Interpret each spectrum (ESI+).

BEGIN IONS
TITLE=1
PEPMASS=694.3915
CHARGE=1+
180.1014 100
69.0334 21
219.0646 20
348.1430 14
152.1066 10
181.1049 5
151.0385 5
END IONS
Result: Low-mass fragments fit 152.1066 C9H14NO+, 69.0334 C4H5O+. It comes off at 492 s.

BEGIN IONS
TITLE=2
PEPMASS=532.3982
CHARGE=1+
136.1118 100 C9H14N+
532.3988 77 C32H54NO5+ (precursor)
204.1014 62 C12H14NO2+
220.1327 56 C13H18NO2+
458.3615 56 C29H48NO3+ loss of C3H6O2
200.1277 43 C10H18NO3+
110.0962 42 C7H12N+
178.1223 31 C11H16NO+
176.1066 29 C11H14NO+
81.0697 27 C6H9+
282.1118 23
363.2882 17 C23H39O3+
349.2728 16 C22H37O3+
182.1171 14 C10H16NO2+
95.0853 14 C7H11+
472.2832 13
135.0801 9 C9H11O+
259.1645 8
459.3650 8
278.1385 8 C15H20NO4+
69.0698 7 C5H9+
320.1271 7
END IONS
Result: Tentative composition C32H54NO5+. It comes off at 433 s.

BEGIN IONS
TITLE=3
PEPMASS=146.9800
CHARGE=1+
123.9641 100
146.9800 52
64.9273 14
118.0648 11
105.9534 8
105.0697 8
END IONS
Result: Reads as inorganic or metal-containing ion. It comes off at 527 s.

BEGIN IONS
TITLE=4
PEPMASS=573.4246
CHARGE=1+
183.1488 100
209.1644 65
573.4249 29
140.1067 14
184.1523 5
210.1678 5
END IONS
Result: Tentative formulas, best first: C34H57N2O5+ (89% of fragment height). Under C34H57N2O5+: fragments: 209.1644 C12H21N2O+, 183.1488 C10H19N2O+, 140.1067 C8H14NO+. It comes off at 438 s.

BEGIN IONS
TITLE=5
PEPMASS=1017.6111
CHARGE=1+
347.2569 100 C22H35O3+
123.0437 17 C7H7O2+
348.2603 11
389.2674 7 C24H37O4+
149.0594 7 C9H9O2+
413.2672 6 C26H37O4+
161.0593 5 C10H9O2+
163.0748 4 C10H11O2+
175.0750 4 C11H11O2+
455.2776 4 C28H39O5+
509.3093 4 C28H45O8+
END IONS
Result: Tentative composition C56H89O16+. It comes off at 434 s.

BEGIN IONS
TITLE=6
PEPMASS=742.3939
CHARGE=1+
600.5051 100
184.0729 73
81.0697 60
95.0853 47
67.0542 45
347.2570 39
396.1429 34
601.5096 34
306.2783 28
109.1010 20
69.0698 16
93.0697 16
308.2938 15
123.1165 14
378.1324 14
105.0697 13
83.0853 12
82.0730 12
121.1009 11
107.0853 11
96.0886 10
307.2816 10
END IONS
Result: Low-mass fragments fit 123.1165 C9H15+, 121.1009 C9H13+, 109.1010 C8H13+, 107.0853 C8H11+, 105.0697 C8H9+, 95.0853 C7H11+, 93.0697 C7H9+, 83.0853 C6H11+, 81.0697 C6H9+, 69.0698 C5H9+, 67.0542 C5H7+. It comes off at 503 s.

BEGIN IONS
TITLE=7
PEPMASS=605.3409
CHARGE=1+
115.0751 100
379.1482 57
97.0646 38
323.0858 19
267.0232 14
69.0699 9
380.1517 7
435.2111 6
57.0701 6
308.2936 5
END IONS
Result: Low-mass fragments fit 115.0751 C6H11O2+, 97.0646 C6H9O+, 69.0699 C5H9+, 57.0701 C4H9+. It comes off at 567 s.

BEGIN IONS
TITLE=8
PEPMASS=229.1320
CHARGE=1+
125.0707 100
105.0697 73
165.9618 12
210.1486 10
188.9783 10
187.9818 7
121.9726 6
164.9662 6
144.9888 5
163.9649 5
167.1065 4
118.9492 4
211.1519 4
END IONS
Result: Low-mass fragments fit 125.0707 C6H9N2O+, 105.0697 C8H9+. It comes off at 597 s.

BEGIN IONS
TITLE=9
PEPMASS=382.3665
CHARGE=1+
116.1068 100 C6H14NO+
249.0653 16
351.1120 11
323.1172 9
134.0962 8 C9H12N+
98.0963 7 C6H12N+
382.3672 5 C24H48NO2+ (precursor)
81.0697 5 C6H9+
END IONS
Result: Ion C24H48NO2+, likely [M+H]+ of C24H47NO2; structure open. It comes off at 562 s.

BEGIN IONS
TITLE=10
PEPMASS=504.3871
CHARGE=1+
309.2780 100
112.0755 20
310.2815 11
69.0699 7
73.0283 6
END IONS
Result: Tentative formulas, best first: C27H54NO7+ (85% of fragment height). Low-mass fragments fit 112.0755 C6H10NO+, 73.0283 C3H5O2+, 69.0699 C5H9+. It comes off at 538 s.

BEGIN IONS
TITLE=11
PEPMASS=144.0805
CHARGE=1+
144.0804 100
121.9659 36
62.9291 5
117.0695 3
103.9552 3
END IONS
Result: Reads as inorganic or metal-containing ion. It comes off at 515 s.

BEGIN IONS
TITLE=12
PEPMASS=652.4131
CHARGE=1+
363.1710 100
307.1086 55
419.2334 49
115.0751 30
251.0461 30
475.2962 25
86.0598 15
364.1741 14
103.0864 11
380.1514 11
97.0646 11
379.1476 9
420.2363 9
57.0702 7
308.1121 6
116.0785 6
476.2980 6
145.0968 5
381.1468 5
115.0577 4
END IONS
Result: Low-mass fragments fit 115.0751 C6H11O2+, 103.0864 C4H11N2O+, 97.0646 C6H9O+, 86.0598 C4H8NO+, 57.0702 C4H9+. It comes off at 572 s.

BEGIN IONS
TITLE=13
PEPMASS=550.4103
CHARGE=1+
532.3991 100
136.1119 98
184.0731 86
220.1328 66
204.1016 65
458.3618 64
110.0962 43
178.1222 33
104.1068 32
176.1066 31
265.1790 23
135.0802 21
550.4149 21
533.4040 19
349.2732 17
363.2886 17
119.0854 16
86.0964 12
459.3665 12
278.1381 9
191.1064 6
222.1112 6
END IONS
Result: Precursor loses H2O to 532.3991. Low-mass fragments fit 136.1119 C9H14N+, 135.0802 C9H11O+, 119.0854 C9H11+, 110.0962 C7H12N+, 104.1068 C5H14NO+, 86.0964 C5H12N+. It comes off at 431 s.

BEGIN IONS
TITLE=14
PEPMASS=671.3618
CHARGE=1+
347.2571 100 C22H35O3+
123.0438 20 C7H7O2+
348.2605 13
509.3094 10 C28H45O8+
389.2674 9 C24H37O4+
149.0594 8 C9H9O2+
413.2675 8 C26H37O4+
161.0593 7 C10H9O2+
163.0749 6 C10H11O2+
175.0751 6 C11H11O2+
END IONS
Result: Ion C34H55O13+, likely [M+H]+ of C34H54O13; structure open. It comes off at 435 s.

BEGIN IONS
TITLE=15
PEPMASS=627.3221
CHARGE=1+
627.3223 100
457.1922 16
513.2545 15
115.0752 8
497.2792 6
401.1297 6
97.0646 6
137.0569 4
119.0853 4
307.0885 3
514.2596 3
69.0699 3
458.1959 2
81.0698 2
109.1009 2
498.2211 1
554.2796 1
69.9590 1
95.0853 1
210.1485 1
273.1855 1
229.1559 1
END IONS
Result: Low-mass fragments fit 119.0853 C9H11+, 115.0752 C6H11O2+, 109.1009 C8H13+, 97.0646 C6H9O+, 95.0853 C7H11+, 81.0698 C6H9+, 69.0699 C5H9+. It comes off at 573 s.

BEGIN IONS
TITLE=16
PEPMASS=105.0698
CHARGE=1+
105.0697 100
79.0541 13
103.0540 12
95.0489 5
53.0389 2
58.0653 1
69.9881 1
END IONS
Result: The ion is C8H9+. It comes off at 555 s.

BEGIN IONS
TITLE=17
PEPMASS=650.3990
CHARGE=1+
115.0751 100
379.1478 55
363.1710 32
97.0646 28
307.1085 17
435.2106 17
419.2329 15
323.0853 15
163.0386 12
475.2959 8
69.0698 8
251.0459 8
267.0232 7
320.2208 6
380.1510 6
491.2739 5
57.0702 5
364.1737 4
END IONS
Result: Low-mass fragments fit 115.0751 C6H11O2+, 97.0646 C6H9O+, 69.0698 C5H9+. It comes off at 573 s.

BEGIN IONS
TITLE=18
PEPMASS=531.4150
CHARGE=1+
183.1488 100 C10H19N2O+
209.1644 67 C12H21N2O+
531.4152 38 C32H55N2O4+ (precursor)
140.1067 18 C8H14NO+
349.2726 7 C22H37O3+
70.0650 5 C4H8N+
184.1523 5
210.1678 4
166.1223 4 C10H16NO+
148.1117 4 C10H14N+
END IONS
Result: Tentative composition C32H55N2O4+. It comes off at 441 s.

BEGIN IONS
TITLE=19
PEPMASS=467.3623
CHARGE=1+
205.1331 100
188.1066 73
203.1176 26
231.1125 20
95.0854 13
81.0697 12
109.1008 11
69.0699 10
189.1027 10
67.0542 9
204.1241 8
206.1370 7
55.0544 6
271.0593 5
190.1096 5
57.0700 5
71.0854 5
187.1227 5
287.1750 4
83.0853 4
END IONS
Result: Tentative formulas, best first: C30H47N2O2+ (85% of fragment height). The first would be C30H46N2O2 as [M+H]+. Under C30H47N2O2+: main product ions: 287.1750 C17H23N2O2+, 231.1125 C13H15N2O2+, 205.1331 C12H17N2O+, 203.1176 C12H15N2O+, 189.1027 C11H13N2O+, 188.1066 C12H14NO+, 187.1227 C12H15N2+, 109.1008 C8H13+, 95.0854 C7H11+, 83.0853 C6H11+, 81.0697 C6H9+, 71.0854 C5H11+, 69.0699 C5H9+, 67.0542 C5H7+, 57.0700 C4H9+, 55.0544 C4H7+. It comes off at 568 s.

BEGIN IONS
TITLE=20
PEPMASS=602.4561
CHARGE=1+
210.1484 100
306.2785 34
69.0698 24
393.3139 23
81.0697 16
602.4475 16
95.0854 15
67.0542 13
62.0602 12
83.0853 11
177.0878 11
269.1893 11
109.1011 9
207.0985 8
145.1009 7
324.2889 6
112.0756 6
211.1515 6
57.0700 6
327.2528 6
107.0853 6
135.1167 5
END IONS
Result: Low-mass fragments fit 145.1009 C11H13+, 135.1167 C10H15+, 112.0756 C6H10NO+, 109.1011 C8H13+, 107.0853 C8H11+, 95.0854 C7H11+, 83.0853 C6H11+, 81.0697 C6H9+, 69.0698 C5H9+, 67.0542 C5H7+, 62.0602 C2H8NO+, 57.0700 C4H9+. It comes off at 580 s.

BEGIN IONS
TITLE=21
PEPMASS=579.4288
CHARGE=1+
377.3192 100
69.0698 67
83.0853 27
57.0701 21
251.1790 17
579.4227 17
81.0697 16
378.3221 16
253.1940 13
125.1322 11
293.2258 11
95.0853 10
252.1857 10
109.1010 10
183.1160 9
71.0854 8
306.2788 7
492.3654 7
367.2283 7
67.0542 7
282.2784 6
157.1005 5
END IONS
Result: Tentative formulas, best first: C40H55N2O+ (87% of fragment height). Low-mass fragments fit 157.1005 C12H13+, 125.1322 C9H17+, 109.1010 C8H13+, 95.0853 C7H11+, 83.0853 C6H11+, 81.0697 C6H9+, 71.0854 C5H11+, 69.0698 C5H9+, 67.0542 C5H7+, 57.0701 C4H9+. It comes off at 597 s.

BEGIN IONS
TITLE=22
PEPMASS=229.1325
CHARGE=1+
125.0707 100 C6H9N2O+
105.0697 74 C8H9+
229.1331 72 C14H17N2O+ (precursor)
170.0958 14 C12H12N+ loss of C2H5NO
210.1485 8
109.1010 7 C8H13+
135.0803 6 C9H11O+ loss of C5H6N2
201.0902 4
95.0853 4 C7H11+
END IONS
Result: Ion C14H17N2O+, likely [M+H]+ of C14H16N2O; structure open. It comes off at 455 s.

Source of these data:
Sample origin: Alternaria
Instrument: Q Exactive
Study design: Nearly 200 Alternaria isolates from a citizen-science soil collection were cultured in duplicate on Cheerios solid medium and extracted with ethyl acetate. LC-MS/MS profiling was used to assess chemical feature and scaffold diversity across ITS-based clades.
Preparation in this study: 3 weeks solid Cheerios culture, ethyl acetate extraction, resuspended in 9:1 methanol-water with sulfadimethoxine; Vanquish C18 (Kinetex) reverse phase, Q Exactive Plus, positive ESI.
Extract: ethyl acetate
Time: 3 weeks
Method: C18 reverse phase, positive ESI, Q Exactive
Material: fungal culture extract
Study: Chemical and Genetic Fungal Diversity
